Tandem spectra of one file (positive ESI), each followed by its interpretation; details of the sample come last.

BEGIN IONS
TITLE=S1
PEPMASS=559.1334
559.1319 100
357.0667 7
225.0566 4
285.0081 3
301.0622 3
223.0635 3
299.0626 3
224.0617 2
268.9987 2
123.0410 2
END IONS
Likely siloxane background ion. This scan alone may not settle the call. Observed at 9.0 min.

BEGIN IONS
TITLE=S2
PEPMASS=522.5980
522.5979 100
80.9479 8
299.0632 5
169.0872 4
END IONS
Best ion formula, uncertain: C36H76N+. Observed at 9.0 min.

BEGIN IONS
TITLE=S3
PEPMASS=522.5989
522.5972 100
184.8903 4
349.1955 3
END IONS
Best ion formula, uncertain: C36H76N+. This scan alone may not settle the call. Observed at 9.7 min.

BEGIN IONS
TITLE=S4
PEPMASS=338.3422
83.0857 100 C6H11+
97.1012 99 C7H13+
135.1166 92 C10H15+
95.0858 75 C7H11+
121.1009 73 C9H13+
114.0913 67 C6H12NO+
338.3416 61 C22H44NO+ precursor
111.0806 58 C7H11O+
149.1323 58 C11H17+
97.0649 56 C6H9O+
END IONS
Likely formula C22H43NO ([M+H]+, ion C22H44NO+). Likely class: Fatty Acyls. Observed at 9.7 min.

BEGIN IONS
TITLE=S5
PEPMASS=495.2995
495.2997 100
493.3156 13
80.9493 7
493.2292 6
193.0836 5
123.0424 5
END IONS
Composition C29H45NaO3P+; not identified further. Another ion of the same compound would help confirm this. Observed at 9.8 min.

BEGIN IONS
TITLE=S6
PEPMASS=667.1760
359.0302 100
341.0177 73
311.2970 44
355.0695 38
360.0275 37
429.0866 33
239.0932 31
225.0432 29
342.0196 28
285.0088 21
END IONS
Likely siloxane background ion. Observed at 10.0 min.

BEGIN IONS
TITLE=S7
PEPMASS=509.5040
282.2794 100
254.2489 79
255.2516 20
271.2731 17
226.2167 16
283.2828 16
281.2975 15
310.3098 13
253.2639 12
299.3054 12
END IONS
Likely formula C32H64N2O2 ([M+H]+, ion C32H65N2O2+). Observed at 11.1 min.

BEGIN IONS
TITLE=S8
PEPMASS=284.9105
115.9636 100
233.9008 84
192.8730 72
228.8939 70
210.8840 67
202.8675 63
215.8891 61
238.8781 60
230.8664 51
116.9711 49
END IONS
Likely inorganic or metal-containing ion. Observed at 11.2 min.

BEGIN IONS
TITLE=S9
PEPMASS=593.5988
310.3105 100 C20H40NO+
327.3363 33 C20H43N2O+
309.3284 31
311.3144 31
593.5987 9 C38H77N2O2+ precursor
591.4042 8
197.0764 7
181.0832 6
177.0903 6
207.1006 5
END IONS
Best ion formula, uncertain: C38H77N2O2+. This spectrum alone may not be enough to confirm it. Observed at 11.7 min.
Candidates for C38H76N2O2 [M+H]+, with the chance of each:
- CCCCCCCCCCCCCCCCCC(=O)NCCNC(=O)CCCCCCCCCCCCCCCCC: 0.41
- not listed: 0.59

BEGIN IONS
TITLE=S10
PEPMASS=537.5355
282.2792 100 C18H36NO+
299.3057 19 C18H39N2O+
283.2826 17
281.2959 14 C18H37N2+
300.3088 4
537.5372 3 C34H69N2O2+ precursor
END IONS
[M+H]+ of C34H68N2O2; a weak lead is N-[2-(hexadecanoylamino)ethyl]hexadecanamide, CCCCCCCCCCCCCCCC(=O)NCCNC(=O)CCCCCCCCCCCCCCC or something close to it. Observed at 11.9 min.
Candidates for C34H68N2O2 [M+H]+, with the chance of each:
- N-[2-(hexadecanoylamino)ethyl]hexadecanamide, CCCCCCCCCCCCCCCC(=O)NCCNC(=O)CCCCCCCCCCCCCCC: 0.55
- not listed: 0.45

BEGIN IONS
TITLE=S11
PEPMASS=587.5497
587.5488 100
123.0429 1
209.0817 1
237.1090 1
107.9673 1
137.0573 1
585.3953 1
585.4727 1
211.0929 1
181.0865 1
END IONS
Composition C36H72N2NaO2+; not identified further. Another ion of the same compound would help confirm this. Observed at 12.9 min.

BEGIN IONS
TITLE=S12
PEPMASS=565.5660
282.2792 100 C18H36NO+
310.3106 97 C20H40NO+
299.3055 24 C18H39N2O+
327.3377 22 C20H43N2O+
309.3278 22
281.2950 18 C18H37N2+
283.2819 16
311.3152 15
565.5720 8 C36H73N2O2+ precursor
563.3780 7
END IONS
Best ion formula, uncertain: C36H73N2O2+. This spectrum alone may not be enough to confirm it. Observed at 13.0 min.
Candidates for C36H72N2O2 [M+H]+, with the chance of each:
- N-[2-(hexadecanoylamino)ethyl]octadecanamide, CCCCCCCCCCCCCCCCCC(=O)NCCNC(=O)CCCCCCCCCCCCCCC: 0.11
- CCCCCCCCCCCCCCCC(=O)NCCN(CC)C(=O)CCCCCCCCCCCCCCC (in silico): 0.05
- not listed: 0.84

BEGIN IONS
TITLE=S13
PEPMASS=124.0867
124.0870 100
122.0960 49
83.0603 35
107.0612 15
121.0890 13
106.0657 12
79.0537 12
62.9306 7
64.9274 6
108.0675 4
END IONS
Composition C6H10N3+; not identified further. Observed at 13.2 min.

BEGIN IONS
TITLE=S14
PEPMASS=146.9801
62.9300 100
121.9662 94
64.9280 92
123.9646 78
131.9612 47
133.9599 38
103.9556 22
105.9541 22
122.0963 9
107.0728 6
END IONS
Likely inorganic or metal-containing ion. Observed at 13.2 min.

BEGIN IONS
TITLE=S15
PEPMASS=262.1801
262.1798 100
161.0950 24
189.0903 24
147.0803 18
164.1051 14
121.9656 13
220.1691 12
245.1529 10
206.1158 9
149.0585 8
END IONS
Composition C16H24NO2+; not identified further. This scan alone may not settle the call. Observed at 13.2 min.

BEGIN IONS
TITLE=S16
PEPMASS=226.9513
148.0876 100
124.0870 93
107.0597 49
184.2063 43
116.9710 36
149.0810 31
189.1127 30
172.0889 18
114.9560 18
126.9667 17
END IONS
Formula: undetermined. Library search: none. Observed at 13.2 min.

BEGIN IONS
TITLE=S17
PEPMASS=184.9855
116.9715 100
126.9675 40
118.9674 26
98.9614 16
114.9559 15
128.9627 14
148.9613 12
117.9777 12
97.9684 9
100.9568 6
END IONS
Likely inorganic or metal-containing ion. Observed at 13.2 min.

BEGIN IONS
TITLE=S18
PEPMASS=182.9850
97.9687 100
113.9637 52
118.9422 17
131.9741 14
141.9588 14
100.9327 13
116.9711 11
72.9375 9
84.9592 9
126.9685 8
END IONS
Likely inorganic or metal-containing ion. Observed at 13.4 min.

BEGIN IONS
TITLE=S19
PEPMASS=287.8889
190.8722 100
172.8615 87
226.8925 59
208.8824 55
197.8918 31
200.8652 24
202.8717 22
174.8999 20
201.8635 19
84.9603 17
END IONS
Likely inorganic or metal-containing ion. Observed at 13.4 min.

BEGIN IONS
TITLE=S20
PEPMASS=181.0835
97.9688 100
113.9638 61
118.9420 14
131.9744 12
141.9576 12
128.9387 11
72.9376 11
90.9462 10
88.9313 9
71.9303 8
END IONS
Likely inorganic or metal-containing ion. Observed at 13.7 min.

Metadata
Organism: Homo sapiens
MS platform: maXis
Preparation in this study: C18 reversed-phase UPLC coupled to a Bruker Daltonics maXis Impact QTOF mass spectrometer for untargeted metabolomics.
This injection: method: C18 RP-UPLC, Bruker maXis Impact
Study: ONR Fecal match - ONR Plasma match
Keywords: human feces, human plasma
Accession: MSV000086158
